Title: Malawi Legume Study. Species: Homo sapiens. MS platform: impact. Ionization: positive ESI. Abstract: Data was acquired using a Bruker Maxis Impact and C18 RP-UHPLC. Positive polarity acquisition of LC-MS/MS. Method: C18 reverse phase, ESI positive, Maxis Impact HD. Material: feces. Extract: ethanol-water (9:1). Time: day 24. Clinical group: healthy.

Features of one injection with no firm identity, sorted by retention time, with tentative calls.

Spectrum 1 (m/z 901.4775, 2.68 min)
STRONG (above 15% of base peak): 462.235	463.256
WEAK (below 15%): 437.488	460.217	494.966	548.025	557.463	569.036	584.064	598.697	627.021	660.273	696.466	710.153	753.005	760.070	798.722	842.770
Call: Likely formula C25H33N3O4 ([2M+Na]+, ion C50H66N6NaO8+). Another ion of the same compound would help confirm this.

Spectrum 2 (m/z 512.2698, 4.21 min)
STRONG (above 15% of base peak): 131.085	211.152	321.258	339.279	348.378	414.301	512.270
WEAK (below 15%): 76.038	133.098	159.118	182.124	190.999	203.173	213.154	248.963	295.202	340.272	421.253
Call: Ion formula probably C26H42NO7S+. This scan alone may not settle the call.

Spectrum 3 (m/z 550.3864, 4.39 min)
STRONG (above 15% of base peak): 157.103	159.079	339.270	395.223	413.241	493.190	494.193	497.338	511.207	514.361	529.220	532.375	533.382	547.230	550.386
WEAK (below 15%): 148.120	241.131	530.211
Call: Losses from the precursor: H2O to 532.375.

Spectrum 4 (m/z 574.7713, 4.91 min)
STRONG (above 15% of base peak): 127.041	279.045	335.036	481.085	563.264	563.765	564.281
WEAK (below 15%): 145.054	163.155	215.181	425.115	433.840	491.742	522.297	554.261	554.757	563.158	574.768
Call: By mass alone: 163.155 C6H19N4O+.

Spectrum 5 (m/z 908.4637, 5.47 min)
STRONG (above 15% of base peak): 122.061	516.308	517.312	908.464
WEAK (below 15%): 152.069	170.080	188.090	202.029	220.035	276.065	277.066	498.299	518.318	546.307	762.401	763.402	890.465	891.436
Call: Losses from the precursor: NH3 to 891.436, C6H10O4 to 762.401. By mass alone: 122.061 C7H8NO+.

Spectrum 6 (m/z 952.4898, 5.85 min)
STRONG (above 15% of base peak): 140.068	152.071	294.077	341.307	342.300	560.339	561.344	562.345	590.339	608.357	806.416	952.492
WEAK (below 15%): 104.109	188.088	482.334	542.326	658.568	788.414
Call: By mass alone: 152.071 C8H10NO2+.

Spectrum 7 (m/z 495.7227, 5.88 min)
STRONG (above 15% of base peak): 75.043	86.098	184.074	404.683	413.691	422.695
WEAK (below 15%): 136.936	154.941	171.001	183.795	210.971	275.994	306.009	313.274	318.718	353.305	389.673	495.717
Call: By mass alone: 86.098 C5H12N+, 75.043 C3H7O2+.

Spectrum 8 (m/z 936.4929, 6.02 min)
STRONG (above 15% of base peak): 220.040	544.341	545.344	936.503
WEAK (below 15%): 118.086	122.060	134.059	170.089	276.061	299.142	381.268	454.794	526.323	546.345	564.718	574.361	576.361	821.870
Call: By mass alone: 118.086 C5H12NO2+.

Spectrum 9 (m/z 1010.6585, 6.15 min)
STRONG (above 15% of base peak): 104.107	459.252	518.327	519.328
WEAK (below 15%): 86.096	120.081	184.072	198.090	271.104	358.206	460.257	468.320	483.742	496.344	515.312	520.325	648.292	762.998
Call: By mass alone: 120.081 C8H10N+, 104.107 C5H14NO+, 86.096 C5H12N+. Possible markers: 104.107 (choline).

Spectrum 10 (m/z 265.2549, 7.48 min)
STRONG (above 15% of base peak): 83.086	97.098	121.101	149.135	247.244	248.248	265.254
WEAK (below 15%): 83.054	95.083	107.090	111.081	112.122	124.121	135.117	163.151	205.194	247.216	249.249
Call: Composition C18H33O+; not identified further.
